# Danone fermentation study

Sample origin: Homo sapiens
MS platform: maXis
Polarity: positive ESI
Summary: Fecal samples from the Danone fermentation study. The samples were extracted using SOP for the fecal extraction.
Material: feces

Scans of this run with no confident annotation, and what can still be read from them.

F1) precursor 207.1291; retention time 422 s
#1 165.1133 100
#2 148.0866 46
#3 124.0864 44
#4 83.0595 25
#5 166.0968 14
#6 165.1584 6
Not annotated.

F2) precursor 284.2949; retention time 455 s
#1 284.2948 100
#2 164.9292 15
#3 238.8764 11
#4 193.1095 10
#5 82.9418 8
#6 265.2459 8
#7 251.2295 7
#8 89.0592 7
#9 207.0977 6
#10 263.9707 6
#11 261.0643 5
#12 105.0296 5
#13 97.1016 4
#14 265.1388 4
The ion is C18H38NO+.

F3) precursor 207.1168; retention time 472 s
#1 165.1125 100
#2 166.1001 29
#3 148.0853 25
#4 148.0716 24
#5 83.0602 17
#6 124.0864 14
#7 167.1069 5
Unassigned.

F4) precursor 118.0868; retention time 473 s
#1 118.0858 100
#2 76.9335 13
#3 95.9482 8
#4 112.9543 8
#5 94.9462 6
Tentative composition C5H12NO2+. A better scan would help confirm this.

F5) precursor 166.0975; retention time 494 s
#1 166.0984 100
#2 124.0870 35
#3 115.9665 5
C8H12N3O+; most likely C8H11N3O as [M+H]+. No structure assigned. A better scan would help confirm this.
Peak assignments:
- m/z 166.0984 precursor
- m/z 124.0870 C6H10N3+ loss of C2H2O

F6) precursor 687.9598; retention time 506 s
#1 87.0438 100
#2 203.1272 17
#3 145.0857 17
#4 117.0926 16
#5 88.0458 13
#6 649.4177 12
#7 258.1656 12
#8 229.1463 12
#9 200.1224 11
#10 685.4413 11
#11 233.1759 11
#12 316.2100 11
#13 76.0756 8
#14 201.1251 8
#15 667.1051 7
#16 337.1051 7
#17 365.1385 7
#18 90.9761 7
Low-mass fragments fit 87.0438 C4H7O2+, 76.0756 C3H10NO+.

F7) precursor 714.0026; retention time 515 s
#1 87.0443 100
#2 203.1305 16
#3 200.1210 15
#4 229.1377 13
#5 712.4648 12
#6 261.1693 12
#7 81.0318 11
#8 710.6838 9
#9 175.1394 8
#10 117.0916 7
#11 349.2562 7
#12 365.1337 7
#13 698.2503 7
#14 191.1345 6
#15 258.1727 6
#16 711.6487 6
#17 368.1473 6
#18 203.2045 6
Low-mass fragments fit 117.0916 C6H13O2+, 87.0443 C4H7O2+.

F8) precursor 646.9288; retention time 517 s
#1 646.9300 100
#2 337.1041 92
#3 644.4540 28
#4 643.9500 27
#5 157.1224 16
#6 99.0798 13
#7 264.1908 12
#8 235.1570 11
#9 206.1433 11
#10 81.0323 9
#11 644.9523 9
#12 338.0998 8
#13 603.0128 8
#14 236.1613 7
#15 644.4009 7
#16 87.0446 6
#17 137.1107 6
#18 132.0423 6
Low-mass fragments fit 157.1224 C9H17O2+, 87.0446 C4H7O2+.

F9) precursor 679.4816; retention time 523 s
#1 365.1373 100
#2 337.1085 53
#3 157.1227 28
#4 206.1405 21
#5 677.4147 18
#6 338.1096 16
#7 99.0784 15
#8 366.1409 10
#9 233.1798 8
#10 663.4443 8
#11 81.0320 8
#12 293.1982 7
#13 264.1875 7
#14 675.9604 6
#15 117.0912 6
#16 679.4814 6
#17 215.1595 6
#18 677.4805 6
Low-mass fragments fit 157.1227 C9H17O2+, 117.0912 C6H13O2+.

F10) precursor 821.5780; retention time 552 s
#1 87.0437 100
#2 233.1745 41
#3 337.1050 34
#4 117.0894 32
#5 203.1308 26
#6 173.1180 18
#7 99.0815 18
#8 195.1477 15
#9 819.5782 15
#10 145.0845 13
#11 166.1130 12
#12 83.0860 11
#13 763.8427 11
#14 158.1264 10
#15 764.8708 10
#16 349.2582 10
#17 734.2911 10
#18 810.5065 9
Low-mass fragments fit 173.1180 C9H17O3+, 87.0437 C4H7O2+, 83.0860 C6H11+.

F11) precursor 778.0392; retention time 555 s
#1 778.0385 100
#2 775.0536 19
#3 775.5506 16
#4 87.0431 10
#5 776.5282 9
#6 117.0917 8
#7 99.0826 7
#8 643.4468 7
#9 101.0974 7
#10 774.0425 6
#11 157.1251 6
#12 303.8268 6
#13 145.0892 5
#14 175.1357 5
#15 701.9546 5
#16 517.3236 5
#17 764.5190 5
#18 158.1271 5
Low-mass fragments fit 117.0917 C6H13O2+, 87.0431 C4H7O2+.

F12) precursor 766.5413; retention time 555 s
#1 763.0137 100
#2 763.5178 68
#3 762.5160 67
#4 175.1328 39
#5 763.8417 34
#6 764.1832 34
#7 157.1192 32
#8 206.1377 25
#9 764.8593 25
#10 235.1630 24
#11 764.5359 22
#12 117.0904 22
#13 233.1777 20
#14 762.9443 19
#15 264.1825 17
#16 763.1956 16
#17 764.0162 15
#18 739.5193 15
Tentative composition C43H77NO8P+. A better scan would help confirm this. Some main peaks are unassigned, so the spectrum may be mixed.

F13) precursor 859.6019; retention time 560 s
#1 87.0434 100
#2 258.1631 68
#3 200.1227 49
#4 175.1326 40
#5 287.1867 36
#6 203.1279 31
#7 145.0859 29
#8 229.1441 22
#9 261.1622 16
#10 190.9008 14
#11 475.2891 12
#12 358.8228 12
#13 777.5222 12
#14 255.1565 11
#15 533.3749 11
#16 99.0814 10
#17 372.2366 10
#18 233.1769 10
Low-mass fragments fit 145.0859 C7H13O3+, 87.0434 C4H7O2+.

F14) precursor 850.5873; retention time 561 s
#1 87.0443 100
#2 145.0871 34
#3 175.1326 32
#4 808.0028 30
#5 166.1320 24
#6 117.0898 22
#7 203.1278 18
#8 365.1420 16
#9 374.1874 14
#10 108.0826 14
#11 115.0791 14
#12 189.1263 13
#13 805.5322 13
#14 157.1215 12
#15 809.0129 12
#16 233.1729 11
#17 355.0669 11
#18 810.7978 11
Neutral losses: C2H7N to 805.5322. Low-mass fragments fit 87.0443 C4H7O2+.

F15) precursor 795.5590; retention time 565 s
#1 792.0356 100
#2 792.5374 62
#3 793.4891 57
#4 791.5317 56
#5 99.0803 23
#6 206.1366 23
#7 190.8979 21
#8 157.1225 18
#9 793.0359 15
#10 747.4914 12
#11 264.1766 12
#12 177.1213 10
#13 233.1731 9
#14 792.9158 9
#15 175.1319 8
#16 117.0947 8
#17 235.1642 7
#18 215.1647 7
Low-mass fragments fit 157.1225 C9H17O2+.
